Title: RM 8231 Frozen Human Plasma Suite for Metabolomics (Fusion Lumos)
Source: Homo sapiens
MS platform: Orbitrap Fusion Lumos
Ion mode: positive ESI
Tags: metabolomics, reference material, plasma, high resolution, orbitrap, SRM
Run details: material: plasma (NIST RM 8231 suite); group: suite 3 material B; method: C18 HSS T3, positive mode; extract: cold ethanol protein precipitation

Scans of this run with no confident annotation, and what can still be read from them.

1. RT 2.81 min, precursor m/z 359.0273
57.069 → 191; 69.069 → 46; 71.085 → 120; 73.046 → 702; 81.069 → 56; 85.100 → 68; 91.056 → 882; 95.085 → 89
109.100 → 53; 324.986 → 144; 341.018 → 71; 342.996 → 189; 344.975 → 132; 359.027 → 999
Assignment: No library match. No formula scored well. Fragments with one fitting formula: 109.100 C8H13+, 95.085 C7H11+, 85.100 C6H13+, 81.069 C6H9+, 71.085 C5H11+, 69.069 C5H9+, 57.069 C4H9+.

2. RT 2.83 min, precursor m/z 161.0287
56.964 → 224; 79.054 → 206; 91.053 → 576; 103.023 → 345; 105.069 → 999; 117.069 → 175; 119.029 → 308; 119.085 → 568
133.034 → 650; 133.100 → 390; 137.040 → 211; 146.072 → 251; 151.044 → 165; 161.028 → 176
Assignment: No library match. No formula scored well. Mass differences fit CO to 133.034.

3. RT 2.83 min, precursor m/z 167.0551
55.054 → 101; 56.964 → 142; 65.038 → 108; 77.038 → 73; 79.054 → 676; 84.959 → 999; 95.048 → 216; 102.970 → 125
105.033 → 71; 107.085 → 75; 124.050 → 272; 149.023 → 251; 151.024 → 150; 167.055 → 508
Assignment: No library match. No formula scored well. Mass differences fit HNCO to 124.050. Fragments with one fitting formula: 124.050 C5H6N3O+, 95.048 C6H7O+.

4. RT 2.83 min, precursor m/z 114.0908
55.017 → 153 <C3H3O+>; 55.054 → 119 <C4H7+>; 68.049 → 999 <C4H6N+>; 69.033 → 89 <C4H5O+>; 69.069 → 149 <C5H9+>; 70.028 → 101 <C3H4NO+>; 70.065 → 240 <C4H8N+>; 71.032 → 203
72.044 → 185 <C3H6NO+>; 79.054 → 117 <C6H7+>; 86.059 → 204 <C4H8NO+>; 86.071 → 294; 97.010 → 151; 114.090 → 872 <C6H12NO+ precursor>
Assignment: C6H12NO+; most likely C6H11NO as [M+H]+. No structure assigned.
Structure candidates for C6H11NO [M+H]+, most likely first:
- Caprolactam, OC1=NCCCCC1 0.33
- 2-imino-4-methylpentanal, CC(C)CC(=N)C=O 0.05
- 2-iminohexanal, CCCCC(=N)C=O 0.05
- none of these 0.57

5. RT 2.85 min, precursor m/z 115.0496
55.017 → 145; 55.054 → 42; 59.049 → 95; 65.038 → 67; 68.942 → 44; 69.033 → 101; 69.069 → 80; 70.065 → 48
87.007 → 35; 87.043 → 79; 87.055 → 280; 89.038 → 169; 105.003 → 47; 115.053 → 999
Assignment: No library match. No formula scored well. Mass differences fit CO to 87.055. Fragments with one fitting formula: 87.055 C3H7N2O+, 87.043 C4H7O2+, 69.033 C4H5O+, 65.038 C5H5+, 59.049 C3H7O+, 55.017 C3H3O+.

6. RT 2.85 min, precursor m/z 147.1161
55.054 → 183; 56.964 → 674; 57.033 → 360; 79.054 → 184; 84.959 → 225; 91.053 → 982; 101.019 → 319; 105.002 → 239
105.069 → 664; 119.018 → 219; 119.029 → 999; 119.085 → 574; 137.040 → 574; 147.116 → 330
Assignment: Composition C11H15+; not identified further. Some main peaks are unassigned, so the spectrum may be mixed.

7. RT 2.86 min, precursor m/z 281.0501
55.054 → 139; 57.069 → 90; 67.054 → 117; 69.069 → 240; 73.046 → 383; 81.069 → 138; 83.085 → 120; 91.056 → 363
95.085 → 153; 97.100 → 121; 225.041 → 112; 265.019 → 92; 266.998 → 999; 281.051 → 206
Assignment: Reads as siloxane background ion.

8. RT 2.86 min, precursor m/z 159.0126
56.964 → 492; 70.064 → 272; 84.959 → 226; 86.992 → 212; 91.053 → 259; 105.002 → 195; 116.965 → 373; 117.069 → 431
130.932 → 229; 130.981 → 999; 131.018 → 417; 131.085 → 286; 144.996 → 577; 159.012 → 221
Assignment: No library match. No formula scored well. Mass differences fit CO to 131.018, C2H4 to 130.981, C3H6 to 116.965.

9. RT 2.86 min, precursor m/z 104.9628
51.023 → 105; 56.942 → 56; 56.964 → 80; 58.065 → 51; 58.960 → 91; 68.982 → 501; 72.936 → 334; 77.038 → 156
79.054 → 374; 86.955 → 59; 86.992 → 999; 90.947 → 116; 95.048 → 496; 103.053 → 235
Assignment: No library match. No formula scored well. Mass differences fit CH4O to 72.936.

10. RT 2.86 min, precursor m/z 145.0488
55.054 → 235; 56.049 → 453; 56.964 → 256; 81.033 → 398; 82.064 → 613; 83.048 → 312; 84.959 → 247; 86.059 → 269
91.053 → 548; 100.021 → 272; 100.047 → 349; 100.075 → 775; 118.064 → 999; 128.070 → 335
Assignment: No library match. No formula scored well. Mass differences fit CH2O2 + H2O to 81.033. Fragments with one fitting formula: 91.053 C7H7+, 83.048 C5H7O+, 82.064 C5H8N+, 81.033 C5H5O+, 55.054 C4H7+. Commonly read as 91.053 (benzyl or tropylium), though other structures fit.

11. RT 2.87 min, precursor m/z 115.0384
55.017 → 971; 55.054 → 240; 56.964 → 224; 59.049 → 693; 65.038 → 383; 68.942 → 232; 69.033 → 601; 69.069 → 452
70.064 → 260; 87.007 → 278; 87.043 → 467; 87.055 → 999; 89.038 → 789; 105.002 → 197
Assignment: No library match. No formula scored well. Mass differences fit CO to 87.043, C2H4 to 87.007, CH2O2 to 69.033, C2H4O2 to 55.017. Fragments with one fitting formula: 87.043 C4H7O2+, 87.007 C3H3O3+, 69.033 C4H5O+, 65.038 C5H5+, 59.049 C3H7O+, 55.054 C4H7+, 55.017 C3H3O+.

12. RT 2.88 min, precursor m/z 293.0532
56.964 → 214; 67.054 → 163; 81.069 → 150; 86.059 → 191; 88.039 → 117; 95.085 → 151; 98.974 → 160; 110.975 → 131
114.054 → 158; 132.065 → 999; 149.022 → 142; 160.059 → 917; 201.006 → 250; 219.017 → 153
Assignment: Reads as calcium adduct ion (CaC9H17O8+). This scan alone may not settle the call.

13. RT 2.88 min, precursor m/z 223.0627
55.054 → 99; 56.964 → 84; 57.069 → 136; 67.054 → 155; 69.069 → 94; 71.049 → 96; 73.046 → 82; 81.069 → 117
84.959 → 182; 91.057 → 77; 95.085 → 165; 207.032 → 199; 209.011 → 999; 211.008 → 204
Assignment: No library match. No formula scored well. Fragments with one fitting formula: 95.085 C7H11+, 81.069 C6H9+, 71.049 C4H7O+, 69.069 C5H9+, 67.054 C5H7+, 57.069 C4H9+, 55.054 C4H7+.

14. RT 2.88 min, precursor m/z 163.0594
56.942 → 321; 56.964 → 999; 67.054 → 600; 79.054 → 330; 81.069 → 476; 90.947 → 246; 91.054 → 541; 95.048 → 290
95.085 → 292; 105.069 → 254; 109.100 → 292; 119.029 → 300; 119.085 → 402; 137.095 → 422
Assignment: Best ion formula, uncertain: C6H11O5+. Some main peaks are unassigned, so the spectrum may be mixed.

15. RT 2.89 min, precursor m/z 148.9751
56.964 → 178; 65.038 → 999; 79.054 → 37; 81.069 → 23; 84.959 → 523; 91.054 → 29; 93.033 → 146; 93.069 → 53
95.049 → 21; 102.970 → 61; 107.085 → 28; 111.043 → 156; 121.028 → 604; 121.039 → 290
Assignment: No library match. No formula scored well. Mass differences fit CH2O2 + H2O to 84.959.
